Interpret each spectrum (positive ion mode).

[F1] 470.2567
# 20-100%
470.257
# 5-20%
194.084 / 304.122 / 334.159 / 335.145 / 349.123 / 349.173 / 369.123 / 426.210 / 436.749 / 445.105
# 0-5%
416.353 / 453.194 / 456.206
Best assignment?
Tentative formulas, best first: C24H40NO6S+ (score 0.08, explains 64%). tR 358 s.

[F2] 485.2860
# 20-100%
302.189 / 313.271 [C19H37O3+] / 314.279 / 449.267 [C22H42O7P+]
# 5-20%
155.007 / 185.061 [C12H9O2+] / 199.084 / 239.231 / 293.069 / 315.254 [C18H35O4+] / 342.961 / 407.057 / 467.285
Which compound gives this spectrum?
Probably LPG 16:0, C22H45O9P, as [M+H]+. Estimated probability 0.79. tR 361 s.

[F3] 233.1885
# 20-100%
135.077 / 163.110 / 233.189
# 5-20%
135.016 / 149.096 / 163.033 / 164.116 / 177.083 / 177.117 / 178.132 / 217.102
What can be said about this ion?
Ion formula C16H25O+; adduct and structure open. This scan alone may not settle the call. tR 370 s.

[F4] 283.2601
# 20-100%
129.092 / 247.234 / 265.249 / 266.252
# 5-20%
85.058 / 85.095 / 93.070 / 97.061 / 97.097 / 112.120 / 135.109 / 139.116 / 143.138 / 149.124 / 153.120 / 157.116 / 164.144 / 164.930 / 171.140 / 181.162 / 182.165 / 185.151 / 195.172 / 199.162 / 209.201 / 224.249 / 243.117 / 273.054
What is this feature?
Ion formula C18H35O2+; adduct and structure open. This scan alone may not settle the call. Some main peaks are unassigned, so the spectrum may be mixed. tR 384 s.

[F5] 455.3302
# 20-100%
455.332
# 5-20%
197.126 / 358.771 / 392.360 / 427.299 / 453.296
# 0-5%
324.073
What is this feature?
Ion formula probably C24H48NaO6+. This ion alone may not settle the call. tR 451 s.

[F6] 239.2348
# 20-100%
83.087 [C6H11+] / 85.098 / 95.087 [C7H11+] / 97.099 [C7H13+] / 109.088 / 109.102 [C8H13+] / 127.149 [C9H19+] / 221.231 / 239.234 [C16H31O+ (precursor)]
# 5-20%
81.074 / 110.107 / 111.109 / 123.123 / 125.117 / 151.147 [C11H19+] / 152.144 / 156.974 / 221.178
Annotation?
Ion formula probably C16H31O+. Estimated probability 0.63. tR 459 s.
Candidates for C16H30O [M+H]+, with the chance of each: 13-Methylpentadec-8-en-2-one, CCC(C)CCCC=CCCCCCC(C)=O, p=14% | Hexadec-8-en-2-one, CCCCCCCC=CCCCCCC(C)=O, p=8% | something else, p=78%

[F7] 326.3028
# 20-100%
267.264 / 285.275 [C18H37O2+] / 286.280
# 5-20%
89.058 / 97.098 / 111.118 [C8H15+] / 256.255 / 267.215 / 268.275 / 303.274
# 0-5%
95.087 / 99.112 / 109.100 / 112.115 / 123.112 / 137.130 / 168.150 / 182.165 / 187.162 / 201.189 / 226.113 / 249.247 / 266.826 / 270.272 / 285.189 / 286.700 / 287.268 / 304.286
What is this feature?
Ion formula C20H40NO2+; adduct and structure open. This scan alone may not settle the call. Estimated probability 0.98. tR 493 s.

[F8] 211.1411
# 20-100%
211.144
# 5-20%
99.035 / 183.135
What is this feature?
Ion formula probably C11H19N2O2+. This scan alone may not settle the call. tR 514 s.

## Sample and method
Organism or sample type: Staphylococcus lugdunensis
Instrument: maXis
Study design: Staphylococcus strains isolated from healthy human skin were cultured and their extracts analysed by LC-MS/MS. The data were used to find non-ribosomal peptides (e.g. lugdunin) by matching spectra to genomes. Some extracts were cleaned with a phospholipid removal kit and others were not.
Extract: methanol
Setting: healthy human skin isolate
Material: bacterial culture supernatant extract
Medium: Tryptic Soy Broth
Title: Staphylococcus healthy skin isolates
